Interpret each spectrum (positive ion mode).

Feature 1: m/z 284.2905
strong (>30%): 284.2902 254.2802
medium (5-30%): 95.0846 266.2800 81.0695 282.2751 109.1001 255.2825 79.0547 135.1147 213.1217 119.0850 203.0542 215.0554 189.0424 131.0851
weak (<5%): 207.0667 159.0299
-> Losses from the precursor: H2O to 266.2800, CH2O to 254.2802. Eluted at 6.3 min.

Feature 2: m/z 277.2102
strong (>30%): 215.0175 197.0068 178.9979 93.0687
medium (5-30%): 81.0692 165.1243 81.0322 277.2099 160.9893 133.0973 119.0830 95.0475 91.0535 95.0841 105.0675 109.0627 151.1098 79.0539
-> No confident match or formula. Eluted at 6.7 min.

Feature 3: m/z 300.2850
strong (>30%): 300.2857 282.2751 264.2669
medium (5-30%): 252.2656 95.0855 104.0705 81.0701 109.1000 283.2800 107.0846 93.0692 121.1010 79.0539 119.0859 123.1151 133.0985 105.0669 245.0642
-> Losses from the precursor: H2O to 282.2751. Eluted at 6.1 min.

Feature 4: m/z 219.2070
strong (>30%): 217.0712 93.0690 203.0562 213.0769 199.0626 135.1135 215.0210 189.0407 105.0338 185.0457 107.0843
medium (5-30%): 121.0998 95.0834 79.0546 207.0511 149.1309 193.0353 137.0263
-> No annotation. Eluted at 6.4 min.

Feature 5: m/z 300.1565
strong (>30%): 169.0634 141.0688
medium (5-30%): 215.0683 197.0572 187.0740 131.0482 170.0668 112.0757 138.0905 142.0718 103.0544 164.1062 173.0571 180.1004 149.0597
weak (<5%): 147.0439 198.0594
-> Tentatively O=C(C=CC=CC=Cc1ccc(O)c(O)c1)N1CCCCC1 (C18H21NO3, [M+H]+). (p = 0.68). Eluted at 5.1 min.
Possible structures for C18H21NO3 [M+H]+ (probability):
O=C(C=CC=CC=Cc1ccc(O)c(O)c1)N1CCCCC1, p=68%
other, p=32%
Assigned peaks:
m/z 187.0740 C12H11O2+ loss of C6H11NO
m/z 169.0634 C12H9O+ loss of C6H13NO2
m/z 164.1062 C10H14NO+ loss of C8H8O2
m/z 149.0597 C9H9O2+ loss of C9H13NO
m/z 147.0439 C9H7O2+ loss of C9H15NO
m/z 141.0688 C11H9+ loss of C7H13NO3
m/z 138.0905 C8H12NO+ loss of C10H10O2
m/z 131.0482 C9H7O+ loss of C9H15NO2
m/z 112.0757 C6H10NO+ loss of C12H12O2
m/z 103.0544 C8H7+ loss of C10H15NO3

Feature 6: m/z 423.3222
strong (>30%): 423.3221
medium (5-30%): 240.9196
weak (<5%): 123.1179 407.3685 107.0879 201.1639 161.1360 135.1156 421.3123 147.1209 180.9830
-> Tentative composition C27H44NaO2+. Another ion of the same compound would help confirm this. Eluted at 9.0 min.

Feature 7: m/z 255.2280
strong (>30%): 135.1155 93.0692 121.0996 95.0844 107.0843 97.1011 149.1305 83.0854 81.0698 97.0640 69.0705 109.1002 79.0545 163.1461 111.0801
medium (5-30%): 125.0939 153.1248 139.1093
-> No annotation. Eluted at 6.4 min.

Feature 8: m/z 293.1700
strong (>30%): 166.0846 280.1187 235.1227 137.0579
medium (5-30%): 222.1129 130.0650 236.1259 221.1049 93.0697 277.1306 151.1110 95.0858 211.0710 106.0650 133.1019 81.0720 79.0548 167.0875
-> Fragments with one fitting formula: 81.0720 C6H9+. Eluted at 5.0 min.

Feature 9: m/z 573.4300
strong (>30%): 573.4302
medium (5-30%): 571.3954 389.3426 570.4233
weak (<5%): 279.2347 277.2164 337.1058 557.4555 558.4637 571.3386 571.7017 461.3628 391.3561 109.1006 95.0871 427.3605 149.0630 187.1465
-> Fragments with one fitting formula: 95.0871 C7H11+. Eluted at 8.7 min.

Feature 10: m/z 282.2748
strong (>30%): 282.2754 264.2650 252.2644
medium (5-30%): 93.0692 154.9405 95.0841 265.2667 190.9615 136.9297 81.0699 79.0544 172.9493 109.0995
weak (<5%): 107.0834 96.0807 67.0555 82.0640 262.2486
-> Losses from the precursor: H2O to 264.2650, CH2O to 252.2644. Fragments with one fitting formula: 67.0555 C5H7+. Eluted at 6.1 min.

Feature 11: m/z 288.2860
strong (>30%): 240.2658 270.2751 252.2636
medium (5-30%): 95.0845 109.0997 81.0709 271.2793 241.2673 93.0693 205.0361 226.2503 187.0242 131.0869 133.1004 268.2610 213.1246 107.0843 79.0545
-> Losses from the precursor: H2O to 270.2751, 2 H2O to 252.2636. Fragments with one fitting formula: 81.0709 C6H9+. Eluted at 5.9 min.

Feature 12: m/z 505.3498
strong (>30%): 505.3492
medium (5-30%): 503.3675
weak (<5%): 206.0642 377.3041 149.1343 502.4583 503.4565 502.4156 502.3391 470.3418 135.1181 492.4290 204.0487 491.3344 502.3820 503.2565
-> Fragments with one fitting formula: 149.1343 C11H17+, 135.1181 C10H15+. Eluted at 9.0 min.

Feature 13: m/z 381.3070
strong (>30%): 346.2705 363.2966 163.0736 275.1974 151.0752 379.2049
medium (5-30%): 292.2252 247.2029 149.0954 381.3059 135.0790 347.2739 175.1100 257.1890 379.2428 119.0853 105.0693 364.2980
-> Losses from the precursor: H2O to 363.2966, H2O + NH3 to 346.2705. Eluted at 5.1 min.

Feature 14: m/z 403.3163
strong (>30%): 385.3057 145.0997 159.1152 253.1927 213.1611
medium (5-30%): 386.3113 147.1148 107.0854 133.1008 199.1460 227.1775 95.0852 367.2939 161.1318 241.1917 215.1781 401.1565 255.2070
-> Tentative composition C26H43O3+. Another ion of the same compound would help confirm this. Eluted at 5.1 min.

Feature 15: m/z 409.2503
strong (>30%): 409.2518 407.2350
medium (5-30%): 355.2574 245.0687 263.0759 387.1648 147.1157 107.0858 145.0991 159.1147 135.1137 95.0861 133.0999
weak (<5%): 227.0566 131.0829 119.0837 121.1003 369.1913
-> Tentative formulas, best first: C25H33N2O3+ (score 0.14, explains 69%). Eluted at 5.3 min.

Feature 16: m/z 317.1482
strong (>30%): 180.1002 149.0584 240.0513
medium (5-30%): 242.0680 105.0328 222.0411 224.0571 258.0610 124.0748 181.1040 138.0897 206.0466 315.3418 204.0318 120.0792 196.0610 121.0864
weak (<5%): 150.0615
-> Tentative composition C17H21N2O4+. This spectrum alone may not be enough to confirm it. Eluted at 5.3 min.

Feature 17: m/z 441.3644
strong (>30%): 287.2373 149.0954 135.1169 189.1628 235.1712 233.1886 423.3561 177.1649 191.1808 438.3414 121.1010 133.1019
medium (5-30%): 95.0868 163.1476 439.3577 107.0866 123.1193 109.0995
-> Losses from the precursor: H2O to 423.3561. Tentative formulas, best first: C25H49N2O4+ (score 0.65, explains 87%). Top candidate: [M+H]+ of C25H48N2O4. Assuming C25H49N2O4+: assigned ions: 423.3561 C25H47N2O3+, 287.2373 C15H31N2O3+, 235.1712 C15H23O2+, 191.1808 C14H23+, 189.1628 C14H21+, 177.1649 C13H21+, 163.1476 C12H19+, 149.0954 C10H13O+, 135.1169 C10H15+, 133.1019 C10H13+, 121.1010 C9H13+, 107.0866 C8H11+, 95.0868 C7H11+. Eluted at 8.9 min.

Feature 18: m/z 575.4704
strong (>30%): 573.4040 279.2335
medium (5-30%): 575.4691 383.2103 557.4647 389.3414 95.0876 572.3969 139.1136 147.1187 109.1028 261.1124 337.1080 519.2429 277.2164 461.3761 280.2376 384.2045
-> Losses from the precursor: H2O to 557.4647. Fragments with one fitting formula: 109.1028 C8H13+, 95.0876 C7H11+. Eluted at 8.3 min.

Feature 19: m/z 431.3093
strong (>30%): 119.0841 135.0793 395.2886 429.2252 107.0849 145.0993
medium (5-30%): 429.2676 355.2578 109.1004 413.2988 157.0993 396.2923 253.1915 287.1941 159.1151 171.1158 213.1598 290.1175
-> Losses from the precursor: H2O to 413.2988, 2 H2O to 395.2886. Tentative formulas, best first: C22H43N2O6+ (score 0.17, explains 77%). Eluted at 5.8 min.

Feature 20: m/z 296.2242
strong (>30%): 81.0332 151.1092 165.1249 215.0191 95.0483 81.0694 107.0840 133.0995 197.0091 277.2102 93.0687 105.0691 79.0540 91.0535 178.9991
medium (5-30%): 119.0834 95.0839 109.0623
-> Unknown. Eluted at 6.8 min.

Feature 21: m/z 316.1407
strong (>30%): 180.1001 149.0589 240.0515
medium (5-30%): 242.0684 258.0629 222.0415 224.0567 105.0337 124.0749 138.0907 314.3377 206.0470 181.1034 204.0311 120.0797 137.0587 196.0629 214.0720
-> Not annotated. Eluted at 5.4 min.

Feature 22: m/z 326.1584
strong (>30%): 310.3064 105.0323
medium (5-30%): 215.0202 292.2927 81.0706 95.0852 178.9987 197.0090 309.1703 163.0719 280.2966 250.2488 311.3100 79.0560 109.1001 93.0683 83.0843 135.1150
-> Fragments with one fitting formula: 83.0843 C6H11+, 79.0560 C6H7+. Eluted at 6.6 min.

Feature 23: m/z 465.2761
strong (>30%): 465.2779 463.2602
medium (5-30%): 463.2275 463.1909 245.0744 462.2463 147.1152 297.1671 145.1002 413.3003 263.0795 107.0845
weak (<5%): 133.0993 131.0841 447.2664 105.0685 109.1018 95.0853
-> Losses from the precursor: H2O to 447.2664. Eluted at 5.2 min.

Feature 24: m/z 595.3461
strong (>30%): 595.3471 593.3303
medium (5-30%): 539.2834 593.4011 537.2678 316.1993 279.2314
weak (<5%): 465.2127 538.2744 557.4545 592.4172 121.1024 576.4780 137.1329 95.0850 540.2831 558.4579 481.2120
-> Losses from the precursor: C4H8 to 539.2834. Fragments with one fitting formula: 121.1024 C9H13+. Eluted at 8.8 min.

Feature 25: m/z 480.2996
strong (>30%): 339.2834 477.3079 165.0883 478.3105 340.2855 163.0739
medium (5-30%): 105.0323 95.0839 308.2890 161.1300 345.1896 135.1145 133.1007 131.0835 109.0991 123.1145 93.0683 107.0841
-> Losses from the precursor: C2H8NO4P to 339.2834. Eluted at 6.6 min.

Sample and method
Organism or sample type: Homo sapiens
Instrument: impact
Study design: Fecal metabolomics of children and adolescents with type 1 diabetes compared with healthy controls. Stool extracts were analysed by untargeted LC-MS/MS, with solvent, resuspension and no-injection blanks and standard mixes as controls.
Sample metadata: extract: methanol-water (1:1); clinical group: healthy; method: C18 reverse phase, positive ESI, Bruker Maxis Impact; material: feces
Data set: SEED Grants - - Fecal
